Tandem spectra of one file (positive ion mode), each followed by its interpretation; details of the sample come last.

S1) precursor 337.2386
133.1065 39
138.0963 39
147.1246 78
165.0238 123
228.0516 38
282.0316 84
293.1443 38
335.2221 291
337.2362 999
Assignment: Tentative composition C20H33O4+. This scan alone may not settle the call. tR 342 s.

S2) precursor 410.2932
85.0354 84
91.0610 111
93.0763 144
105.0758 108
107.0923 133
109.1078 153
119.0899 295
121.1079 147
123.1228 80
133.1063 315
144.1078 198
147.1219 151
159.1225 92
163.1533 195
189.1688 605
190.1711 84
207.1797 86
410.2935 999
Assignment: Tentative composition C23H40NO5+. This scan alone may not settle the call. tR 342 s.

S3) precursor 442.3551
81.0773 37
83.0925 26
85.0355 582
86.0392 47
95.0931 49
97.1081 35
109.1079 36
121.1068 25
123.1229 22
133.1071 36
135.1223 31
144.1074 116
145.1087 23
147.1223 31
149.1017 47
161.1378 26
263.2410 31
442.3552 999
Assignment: Tentative composition C25H48NO5+. tR 343 s.

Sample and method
Species: Mus musculus
MS platform: impact
Study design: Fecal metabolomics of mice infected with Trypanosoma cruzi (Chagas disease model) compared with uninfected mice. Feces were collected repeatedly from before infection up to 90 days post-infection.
Infection phase: post
Method: LC-MS C18 positive ESI, maXis Impact
Time: day 7 post-infection
Material: feces
Latitude and longitude as deposited: 32.84 N, 117.26 W
Treatment: uninfected control
Extract: 50% methanol
Health: healthy
